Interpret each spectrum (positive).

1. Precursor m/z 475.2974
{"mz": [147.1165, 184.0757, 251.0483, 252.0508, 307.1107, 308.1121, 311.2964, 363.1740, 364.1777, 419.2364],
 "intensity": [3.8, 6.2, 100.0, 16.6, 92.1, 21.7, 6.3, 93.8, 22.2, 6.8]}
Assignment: Likely formula C28H43O4P ([M+H]+, ion C28H44O4P+). Class: Organic phosphoric acids and derivatives. Elutes at 7.7 min.
Annotated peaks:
- m/z 307.1107 C16H20O4P+
- m/z 363.1740 C20H28O4P+
- m/z 419.2364 C24H36O4P+ (loss of C4H8)
Candidates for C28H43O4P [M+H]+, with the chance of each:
- bis(2,4-ditert-butylphenyl) hydrogen phosphate, CC(C)(C)c1ccc(OP(=O)(O)Oc2ccc(C(C)(C)C)cc2C(C)(C)C)c(C(C)(C)C)c1 (0.30)
- bis(2,6-ditert-butylphenyl) hydrogen phosphate, CC(C)(C)c1cccc(C(C)(C)C)c1OP(=O)(O)Oc1c(C(C)(C)C)cccc1C(C)(C)C (0.07)
- CC(C)(C)CC(C)(C)c1ccc(OP(=O)(O)Oc2ccc(C(C)(C)CC(C)(C)C)cc2)cc1 (0.04)
- bis(3,5-ditert-butylphenyl) hydrogen phosphate, CC(C)(C)c1cc(OP(=O)(O)Oc2cc(C(C)(C)C)cc(C(C)(C)C)c2)cc(C(C)(C)C)c1 (0.03)
- none of these (0.56)

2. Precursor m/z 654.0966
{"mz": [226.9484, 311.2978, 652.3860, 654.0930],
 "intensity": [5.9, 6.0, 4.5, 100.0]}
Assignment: Likely inorganic or metal-containing ion. A better scan would help confirm this. Elutes at 9.4 min.

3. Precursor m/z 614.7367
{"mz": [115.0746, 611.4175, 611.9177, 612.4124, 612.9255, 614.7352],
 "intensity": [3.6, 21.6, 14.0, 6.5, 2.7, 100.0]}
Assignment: Likely inorganic or metal-containing ion. A better scan would help confirm this. Elutes at 9.8 min.

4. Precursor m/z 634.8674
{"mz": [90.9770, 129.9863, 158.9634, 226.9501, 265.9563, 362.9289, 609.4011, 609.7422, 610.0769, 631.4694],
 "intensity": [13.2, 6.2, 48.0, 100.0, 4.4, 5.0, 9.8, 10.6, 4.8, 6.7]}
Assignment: Likely inorganic or metal-containing ion. Elutes at 10.4 min.

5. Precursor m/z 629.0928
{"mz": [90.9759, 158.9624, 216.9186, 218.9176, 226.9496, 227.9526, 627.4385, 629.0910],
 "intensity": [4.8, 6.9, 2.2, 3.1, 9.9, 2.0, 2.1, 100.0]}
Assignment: Likely inorganic or metal-containing ion. Elutes at 10.6 min.

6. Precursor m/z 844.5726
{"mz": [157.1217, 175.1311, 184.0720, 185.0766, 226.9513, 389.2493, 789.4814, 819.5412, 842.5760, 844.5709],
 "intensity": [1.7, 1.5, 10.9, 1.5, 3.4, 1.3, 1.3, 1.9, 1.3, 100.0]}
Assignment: Best ion formula, uncertain: C45H83NO11P+. Elutes at 10.0 min.

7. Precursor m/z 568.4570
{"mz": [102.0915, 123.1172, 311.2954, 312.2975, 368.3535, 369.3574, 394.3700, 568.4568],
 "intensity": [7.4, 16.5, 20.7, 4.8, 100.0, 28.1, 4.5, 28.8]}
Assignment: Likely formula C33H61NO6 ([M+H]+, ion C33H62NO6+). Elutes at 8.0 min.
Annotated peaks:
- m/z 102.0915 C5H12NO+
- m/z 123.1172 C9H15+
- m/z 311.2954 C20H39O2+
- m/z 368.3535 C23H46NO2+
- m/z 394.3700 C25H48NO2+
- m/z 568.4568 precursor
Candidates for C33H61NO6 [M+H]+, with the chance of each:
- CCCCCCCCCCCCCCCCCC(=O)OCCN1C(C)(C)CC(OC(=O)CCC(=O)O)CC1(C)C (in silico) (0.21)
- none of these (0.79)

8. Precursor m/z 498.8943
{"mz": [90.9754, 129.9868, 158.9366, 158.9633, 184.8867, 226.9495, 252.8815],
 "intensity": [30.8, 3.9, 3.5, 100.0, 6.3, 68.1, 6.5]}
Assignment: Likely inorganic or metal-containing ion. Elutes at 10.2 min.

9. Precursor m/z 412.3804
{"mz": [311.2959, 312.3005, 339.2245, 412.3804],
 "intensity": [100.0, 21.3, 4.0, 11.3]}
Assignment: Best ion formula, uncertain: C25H50NO3+. Elutes at 7.8 min.
Annotated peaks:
- m/z 311.2959 C20H39O2+
- m/z 412.3804 precursor
Candidates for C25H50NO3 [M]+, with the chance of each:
- 2-(4-methylmorpholin-4-ium-4-yl)ethyl octadecanoate, CCCCCCCCCCCCCCCCCC(=O)OCC[N+]1(C)CCOCC1 (0.24)
- none of these (0.76)

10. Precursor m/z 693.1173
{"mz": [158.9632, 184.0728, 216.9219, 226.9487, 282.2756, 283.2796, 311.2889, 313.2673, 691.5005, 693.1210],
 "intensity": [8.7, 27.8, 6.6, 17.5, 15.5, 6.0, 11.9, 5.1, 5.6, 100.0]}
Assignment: Likely inorganic or metal-containing ion. A better scan would help confirm this. Elutes at 9.8 min.

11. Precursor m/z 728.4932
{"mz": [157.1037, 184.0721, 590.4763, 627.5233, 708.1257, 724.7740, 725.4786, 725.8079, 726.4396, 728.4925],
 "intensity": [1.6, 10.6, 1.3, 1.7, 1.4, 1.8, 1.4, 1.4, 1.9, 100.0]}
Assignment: Best ion formula, uncertain: C39H71NO9P+. A better scan would help confirm this. Elutes at 9.1 min.

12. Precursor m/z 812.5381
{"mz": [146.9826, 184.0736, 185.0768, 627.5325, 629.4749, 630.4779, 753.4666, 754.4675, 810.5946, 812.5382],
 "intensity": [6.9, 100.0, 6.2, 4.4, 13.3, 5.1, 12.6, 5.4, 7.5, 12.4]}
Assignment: Best ion formula, uncertain: C42H80NNaO10P+. Class: Glycerophospholipids. Elutes at 8.4 min.
Annotated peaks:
- m/z 146.9826 C2H5NaO4P+
- m/z 753.4666 C39H71NaO10P+ (loss of C3H9N)
- m/z 812.5382 precursor

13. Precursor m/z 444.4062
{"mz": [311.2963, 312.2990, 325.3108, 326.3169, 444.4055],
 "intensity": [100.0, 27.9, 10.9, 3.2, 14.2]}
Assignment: Best ion formula, uncertain: C26H54NO4+. Elutes at 7.8 min.
Annotated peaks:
- m/z 311.2963 C20H39O2+
- m/z 325.3108 C21H41O2+
- m/z 444.4055 precursor
Candidates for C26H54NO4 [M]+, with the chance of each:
- CCCCCCCCCCCCCCCCCC(=O)OCC[N+](C)(C)CCOCCO (in silico) (0.11)
- none of these (0.89)

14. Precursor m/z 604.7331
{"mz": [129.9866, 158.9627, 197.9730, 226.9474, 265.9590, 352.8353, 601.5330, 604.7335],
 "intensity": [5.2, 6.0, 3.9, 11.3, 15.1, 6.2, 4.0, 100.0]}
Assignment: Likely inorganic or metal-containing ion. Elutes at 10.2 min.

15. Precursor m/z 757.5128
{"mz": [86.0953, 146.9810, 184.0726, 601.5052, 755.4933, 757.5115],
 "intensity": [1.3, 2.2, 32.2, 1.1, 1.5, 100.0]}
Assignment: A weak lead: PS O-34:5, C40H70NO9P, [M+NH4]+. A better scan would help confirm this. Elutes at 9.3 min.
Annotated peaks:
- m/z 184.0726 C5H15NO4P+
- m/z 757.5115 precursor

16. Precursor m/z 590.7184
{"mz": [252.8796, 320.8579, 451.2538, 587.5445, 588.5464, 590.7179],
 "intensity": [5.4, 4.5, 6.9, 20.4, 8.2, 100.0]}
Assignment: Likely inorganic or metal-containing ion. A better scan would help confirm this. Elutes at 9.3 min.

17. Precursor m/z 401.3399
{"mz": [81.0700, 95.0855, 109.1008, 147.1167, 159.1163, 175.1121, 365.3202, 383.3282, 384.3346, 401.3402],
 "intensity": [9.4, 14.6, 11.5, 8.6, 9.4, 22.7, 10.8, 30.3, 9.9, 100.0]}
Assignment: Likely formula C27H44O2 ([M+H]+, ion C27H45O2+). Class: Steroids and steroid derivatives. Elutes at 8.8 min.
Annotated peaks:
- m/z 81.0700 C6H9+
- m/z 95.0855 C7H11+
- m/z 109.1008 C8H13+
- m/z 147.1167 C11H15+
- m/z 159.1163 C12H15+
- m/z 175.1121 C12H15O+
- m/z 365.3202 C27H41+ (loss of 2 H2O)
- m/z 401.3402 precursor
Candidates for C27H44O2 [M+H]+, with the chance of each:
- CC(C)CCCC(C)C1CCC2C3CC(O)C4=CC(=O)CCC4(C)C3CCC12C (0.15)
- CC(C)CCCC(C)C1CCC2C3CCC45OC4C(=O)CCC5(C)C3CCC12C (0.08)
- CC(C)CCCC(C)C1CCC2C3C(O)CC4=CCC(=O)CC4(C)C3CCC12C (0.07)
- none of these (0.70)

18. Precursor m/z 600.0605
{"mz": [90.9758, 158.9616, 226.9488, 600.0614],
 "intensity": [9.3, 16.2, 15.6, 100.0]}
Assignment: Likely inorganic or metal-containing ion. A better scan would help confirm this. Elutes at 9.8 min.

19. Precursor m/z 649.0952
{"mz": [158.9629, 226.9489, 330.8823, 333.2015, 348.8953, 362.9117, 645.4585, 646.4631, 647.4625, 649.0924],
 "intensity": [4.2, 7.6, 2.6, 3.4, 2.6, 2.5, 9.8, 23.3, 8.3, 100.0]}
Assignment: Likely inorganic or metal-containing ion. A better scan would help confirm this. Elutes at 9.9 min.

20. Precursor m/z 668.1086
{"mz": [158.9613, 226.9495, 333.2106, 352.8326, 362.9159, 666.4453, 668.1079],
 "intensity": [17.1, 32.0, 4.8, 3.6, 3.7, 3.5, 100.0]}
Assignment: Likely inorganic or metal-containing ion. Elutes at 10.1 min.

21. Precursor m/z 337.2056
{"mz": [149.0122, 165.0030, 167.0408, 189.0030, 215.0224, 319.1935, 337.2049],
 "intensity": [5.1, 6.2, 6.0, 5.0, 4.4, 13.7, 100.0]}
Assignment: Best ion formula, uncertain: C19H30ClN2O+. A better scan would help confirm this. Elutes at 8.0 min.

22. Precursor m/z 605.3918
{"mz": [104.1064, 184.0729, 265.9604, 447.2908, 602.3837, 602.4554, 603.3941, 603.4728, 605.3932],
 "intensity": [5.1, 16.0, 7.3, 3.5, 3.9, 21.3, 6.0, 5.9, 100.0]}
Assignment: Best ion formula, uncertain: C30H58N2O8P+. A better scan would help confirm this. Elutes at 9.3 min.

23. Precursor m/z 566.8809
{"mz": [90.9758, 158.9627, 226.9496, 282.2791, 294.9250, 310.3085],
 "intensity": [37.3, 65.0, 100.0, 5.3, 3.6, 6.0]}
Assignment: Likely inorganic or metal-containing ion. Elutes at 10.0 min.

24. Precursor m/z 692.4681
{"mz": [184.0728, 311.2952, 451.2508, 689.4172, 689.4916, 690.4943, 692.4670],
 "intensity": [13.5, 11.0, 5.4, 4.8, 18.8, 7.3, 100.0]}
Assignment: Best ion formula, uncertain: C39H67NO7P+. A better scan would help confirm this. Elutes at 8.7 min.

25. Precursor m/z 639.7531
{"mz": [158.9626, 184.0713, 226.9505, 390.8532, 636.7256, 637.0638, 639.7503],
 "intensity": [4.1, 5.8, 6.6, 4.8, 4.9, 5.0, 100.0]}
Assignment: Likely inorganic or metal-containing ion. A better scan would help confirm this. Elutes at 9.4 min.

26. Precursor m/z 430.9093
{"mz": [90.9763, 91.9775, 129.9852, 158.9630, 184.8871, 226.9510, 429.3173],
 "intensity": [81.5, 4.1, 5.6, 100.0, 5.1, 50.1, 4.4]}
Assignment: Likely inorganic or metal-containing ion. Elutes at 10.6 min.

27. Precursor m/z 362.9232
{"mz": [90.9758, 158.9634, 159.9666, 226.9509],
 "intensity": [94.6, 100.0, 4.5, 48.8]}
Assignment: Probably not a sample metabolite as such: salt cluster ion, C5H5O10Na6+. Elutes at 10.7 min.

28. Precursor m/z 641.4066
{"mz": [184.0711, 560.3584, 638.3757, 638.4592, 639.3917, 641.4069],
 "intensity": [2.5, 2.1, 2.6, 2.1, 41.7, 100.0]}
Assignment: Best ion formula, uncertain: C36H58NaO8+. A better scan would help confirm this. Elutes at 8.3 min.

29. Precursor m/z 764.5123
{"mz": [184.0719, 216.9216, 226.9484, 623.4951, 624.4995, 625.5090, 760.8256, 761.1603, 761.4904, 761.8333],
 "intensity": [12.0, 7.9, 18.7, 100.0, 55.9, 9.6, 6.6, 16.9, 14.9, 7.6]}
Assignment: Neutral losses: C2H8NO4P to 623.4951. Elutes at 10.2 min.

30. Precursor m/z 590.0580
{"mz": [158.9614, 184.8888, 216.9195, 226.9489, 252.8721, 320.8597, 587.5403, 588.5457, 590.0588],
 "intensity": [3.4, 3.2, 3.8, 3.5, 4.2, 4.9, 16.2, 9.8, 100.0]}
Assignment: Likely inorganic or metal-containing ion. Elutes at 10.2 min.

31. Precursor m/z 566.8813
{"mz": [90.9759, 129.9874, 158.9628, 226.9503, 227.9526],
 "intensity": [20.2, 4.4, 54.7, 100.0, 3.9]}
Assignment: Likely inorganic or metal-containing ion. Elutes at 10.4 min.

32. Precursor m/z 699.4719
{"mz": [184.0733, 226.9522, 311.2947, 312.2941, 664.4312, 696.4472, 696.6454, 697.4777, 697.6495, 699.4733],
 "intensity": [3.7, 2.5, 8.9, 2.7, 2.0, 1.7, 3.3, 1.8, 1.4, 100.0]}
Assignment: Best ion formula, uncertain: C37H68N2O8P+. Elutes at 8.9 min.
Annotated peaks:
- m/z 184.0733 C5H15NO4P+
- m/z 311.2947 C20H39O2+
- m/z 664.4312 C37H63NO7P+ (loss of H2O + NH3)
- m/z 699.4733 precursor

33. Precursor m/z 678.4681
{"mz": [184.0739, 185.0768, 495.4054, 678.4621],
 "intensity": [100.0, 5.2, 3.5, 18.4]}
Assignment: Likely formula C35H68NO9P ([M+H]+, ion C35H69NO9P+). Class: Glycerophospholipids. Elutes at 8.1 min.
Annotated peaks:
- m/z 184.0739 C5H15NO4P+

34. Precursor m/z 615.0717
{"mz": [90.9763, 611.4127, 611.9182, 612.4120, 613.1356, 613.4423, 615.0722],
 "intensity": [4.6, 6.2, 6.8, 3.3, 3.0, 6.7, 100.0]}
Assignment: Best ion formula, uncertain: C29H25Cl2N2O7S+. A better scan would help confirm this. Elutes at 9.8 min.

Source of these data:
Sample origin: Mus musculus
Instrument: impact
Preparation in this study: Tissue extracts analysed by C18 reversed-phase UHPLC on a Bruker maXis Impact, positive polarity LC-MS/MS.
Method: C18 RP-UHPLC positive maXis Impact
Treatment: Trichomonas colonization
Material: uterus
